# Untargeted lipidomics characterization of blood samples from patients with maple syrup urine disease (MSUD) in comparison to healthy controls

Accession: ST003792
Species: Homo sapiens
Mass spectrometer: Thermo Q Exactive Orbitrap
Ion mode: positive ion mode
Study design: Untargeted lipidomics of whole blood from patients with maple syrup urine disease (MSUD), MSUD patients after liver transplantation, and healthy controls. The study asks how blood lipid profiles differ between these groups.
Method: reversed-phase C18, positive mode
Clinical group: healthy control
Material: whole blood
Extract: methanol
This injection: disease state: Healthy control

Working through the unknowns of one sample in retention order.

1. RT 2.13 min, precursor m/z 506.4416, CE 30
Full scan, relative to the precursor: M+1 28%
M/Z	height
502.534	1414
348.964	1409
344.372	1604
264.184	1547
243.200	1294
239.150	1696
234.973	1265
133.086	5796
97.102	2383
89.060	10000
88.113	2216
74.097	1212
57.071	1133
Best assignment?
No annotation.

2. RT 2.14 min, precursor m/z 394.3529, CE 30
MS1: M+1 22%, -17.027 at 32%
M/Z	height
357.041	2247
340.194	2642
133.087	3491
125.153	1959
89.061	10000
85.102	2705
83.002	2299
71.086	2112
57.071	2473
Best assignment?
Likely formula C21H44O5 ([M+NH4]+, ion C21H48NO5+). (p = 0.72).
Ranked candidates for C21H44O5 [M+NH4]+: 2-[2-[2-(2-tridecoxyethoxy)ethoxy]ethoxy]ethanol, CCCCCCCCCCCCCOCCOCCOCCOCCO: 0.43; 1-[2-[2-[2-(2-propoxyethoxy)ethoxy]ethoxy]ethoxy]decane, CCCCCCCCCCOCCOCCOCCOCCOCCC: 0.05; something else: 0.52
Fragment ions: 85.102 C6H13+; 71.086 C5H11+; 57.071 C4H9+

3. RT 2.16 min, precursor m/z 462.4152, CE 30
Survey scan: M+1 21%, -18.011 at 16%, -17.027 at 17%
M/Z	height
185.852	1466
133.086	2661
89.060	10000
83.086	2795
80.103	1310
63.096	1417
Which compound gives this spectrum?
Tentative composition C26H56NO5+. (p = 0.55).
Ranked candidates for C26H52O5 [M+NH4]+: 2-[2-[2-(2-octadec-9-enoxyethoxy)ethoxy]ethoxy]ethanol, CCCCCCCCC=CCCCCCCCCOCCOCCOCCOCCO: 0.22; 2-[2-(2-decoxyethoxy)ethoxy]ethyl decanoate, CCCCCCCCCCOCCOCCOCCOC(=O)CCCCCCCCC: 0.04; something else: 0.74
Fragment ions: 83.086 C6H11+

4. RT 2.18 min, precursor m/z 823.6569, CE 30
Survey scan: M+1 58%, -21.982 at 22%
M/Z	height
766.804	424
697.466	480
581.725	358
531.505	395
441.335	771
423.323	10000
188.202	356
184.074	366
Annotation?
Composition C54H88NaO4+; not identified further. This ion alone may not settle the call.

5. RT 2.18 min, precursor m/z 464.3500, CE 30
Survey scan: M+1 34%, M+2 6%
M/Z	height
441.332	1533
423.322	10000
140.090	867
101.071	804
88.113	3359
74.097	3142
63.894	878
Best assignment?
Unknown.

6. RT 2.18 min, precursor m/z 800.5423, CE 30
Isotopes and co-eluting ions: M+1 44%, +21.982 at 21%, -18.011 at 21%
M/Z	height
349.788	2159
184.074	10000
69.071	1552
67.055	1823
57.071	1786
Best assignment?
Tentative composition C43H79NO10P+. This scan alone may not settle the call. (p = 0.69).
Fragment ions: 184.074 C5H15NO4P+; 69.071 C5H9+; 67.055 C5H7+; 57.071 C4H9+

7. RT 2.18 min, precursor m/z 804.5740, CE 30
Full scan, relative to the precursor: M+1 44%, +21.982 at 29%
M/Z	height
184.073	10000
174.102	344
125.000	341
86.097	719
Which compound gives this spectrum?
Tentative composition C43H83NO10P+. (p = 0.63).
Fragment ions: 184.073 C5H15NO4P+; 86.097 C5H12N+

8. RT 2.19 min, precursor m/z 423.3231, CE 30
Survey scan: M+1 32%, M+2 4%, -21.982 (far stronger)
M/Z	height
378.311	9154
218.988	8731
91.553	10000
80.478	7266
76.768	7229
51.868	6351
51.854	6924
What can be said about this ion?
Composition C27H44NaO2+; not identified further. This ion alone may not settle the call. Much of the strong signal is not assigned to this ion.
